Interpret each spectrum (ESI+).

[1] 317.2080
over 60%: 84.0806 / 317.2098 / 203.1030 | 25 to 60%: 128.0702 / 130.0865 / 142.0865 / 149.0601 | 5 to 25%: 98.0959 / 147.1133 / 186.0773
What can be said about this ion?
Ion C15H29N2O5+, likely [M+H]+ of C15H28N2O5; structure open. Confidence 0.83. Retention 159 s.
Assigned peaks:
m/z 317.2098 precursor
m/z 203.1030 C8H15N2O4+
m/z 186.0773 C8H12NO4+
m/z 149.0601 C9H9O2+
m/z 147.1133 C6H15N2O2+
m/z 142.0865 C7H12NO2+
m/z 130.0865 C6H12NO2+
m/z 128.0702 C6H10NO2+
m/z 98.0959 C6H12N+
m/z 84.0806 C5H10N+

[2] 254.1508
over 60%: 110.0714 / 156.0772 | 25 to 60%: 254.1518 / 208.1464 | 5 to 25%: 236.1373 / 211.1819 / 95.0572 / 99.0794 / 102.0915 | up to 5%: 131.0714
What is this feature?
[M+H]+ of C12H19N3O3; probably 2-(hexanoylamino)-3-(1H-imidazol-5-yl)propanoic acid, CCCCCC(=O)NC(Cc1cnc[nH]1)C(=O)O or a near isomer. Likely class: Carboxylic acids and derivatives. Confidence 0.86. Retention 160 s.
Candidates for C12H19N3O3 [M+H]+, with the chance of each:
0.35 2-(hexanoylamino)-3-(1H-imidazol-5-yl)propanoic acid, CCCCCC(=O)NC(Cc1cnc[nH]1)C(=O)O
0.04 His-C6:0, CCCCCC(=O)NC(Cc1ncc[nH]1)C(=O)O
0.61 not listed
Assigned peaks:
m/z 254.1518 precursor
m/z 156.0772 C6H10N3O2+ (C6H10O lost)
m/z 131.0714 C6H11O3+
m/z 110.0714 C5H8N3+
m/z 102.0915 C5H12NO+

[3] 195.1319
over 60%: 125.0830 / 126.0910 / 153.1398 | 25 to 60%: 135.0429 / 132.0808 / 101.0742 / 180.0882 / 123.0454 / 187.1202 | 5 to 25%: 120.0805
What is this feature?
No confident match or formula. Retention 164 s.

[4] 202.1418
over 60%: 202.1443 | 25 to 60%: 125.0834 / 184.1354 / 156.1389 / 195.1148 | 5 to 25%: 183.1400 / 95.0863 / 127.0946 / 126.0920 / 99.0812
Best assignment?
Small ions: 126.0920 C7H12NO+. Retention 165 s.

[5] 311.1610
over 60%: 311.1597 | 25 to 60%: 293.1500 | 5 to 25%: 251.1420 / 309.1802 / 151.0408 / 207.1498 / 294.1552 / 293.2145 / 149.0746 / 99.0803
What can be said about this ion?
Best ion formula, uncertain: C15H23N2O5+. Retention 173 s.

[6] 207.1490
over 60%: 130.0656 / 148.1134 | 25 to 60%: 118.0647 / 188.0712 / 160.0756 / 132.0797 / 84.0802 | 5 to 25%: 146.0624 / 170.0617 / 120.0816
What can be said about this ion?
Best ion formula, uncertain: C12H19N2O+. This spectrum alone may not be enough to confirm it. Confidence 0.78. Retention 174 s.
Assigned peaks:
m/z 148.1134 C10H14N+ (C2H5NO lost)
m/z 130.0656 C9H8N+ (C3H11NO lost)
m/z 120.0816 C8H10N+ (C4H9NO lost)
m/z 118.0647 C8H8N+ (C4H11NO lost)
m/z 84.0802 C5H10N+

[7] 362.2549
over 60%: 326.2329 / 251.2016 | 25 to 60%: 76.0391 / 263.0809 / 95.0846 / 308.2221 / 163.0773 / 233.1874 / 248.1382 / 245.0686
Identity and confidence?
Best ion formula, uncertain: C18H36NO6+. Retention 180 s.

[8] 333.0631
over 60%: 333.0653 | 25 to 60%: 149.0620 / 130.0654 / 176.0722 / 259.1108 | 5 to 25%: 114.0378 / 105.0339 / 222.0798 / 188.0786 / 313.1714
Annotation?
Best ion formula, uncertain: C12H14N4NaO4S+. This ion alone may not settle the call. Retention 191 s.

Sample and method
Species: Homo sapiens
Acquired on: maXis
Cesarean delivery: No
Treatment: antibiotic use: <1 month
Clinical group: rotavirus vaccine non-responder
Extract: 90% ethanol
Material: stool
Study: CMI - UVA Fecal Metabolomics Rotavirus Dataset
